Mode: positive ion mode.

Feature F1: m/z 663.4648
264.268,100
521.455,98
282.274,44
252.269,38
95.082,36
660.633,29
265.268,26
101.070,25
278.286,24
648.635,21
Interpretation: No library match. Formula: undetermined. By mass alone: 101.070 C4H9N2O+. Retention time: 11.2 min.

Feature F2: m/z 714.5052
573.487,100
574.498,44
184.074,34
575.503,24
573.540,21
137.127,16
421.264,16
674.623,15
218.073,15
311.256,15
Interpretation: Tentative composition C39H73NO8P+. Confidence 0.81. Retention time: 12.1 min.
Peaks:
  311.256: C19H35O3+
  573.487: C37H65O4+
  574.498: C33H69NO4P+
  575.503: C37H67O4+

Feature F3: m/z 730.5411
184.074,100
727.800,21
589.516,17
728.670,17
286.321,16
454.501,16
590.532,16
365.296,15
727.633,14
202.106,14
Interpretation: Tentative composition C40H77NO8P+. Retention time: 12.6 min.

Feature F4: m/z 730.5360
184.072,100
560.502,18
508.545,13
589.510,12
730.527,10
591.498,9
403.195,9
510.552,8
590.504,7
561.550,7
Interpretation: Tentative composition C40H77NO8P+. Class: Glycerophospholipids. Confidence 0.74. Retention time: 13.0 min.
Peaks:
  508.545: C34H70NO+
  560.502: C36H66NO3+
  591.498: C37H67O5+

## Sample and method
Species named by the depositors: Pseudomonas aeruginosa group
Instrument: maXis
Setting: pH 8.5
Material: sputum culture in artificial CF medium
Dataset: WinCF pH Experiments
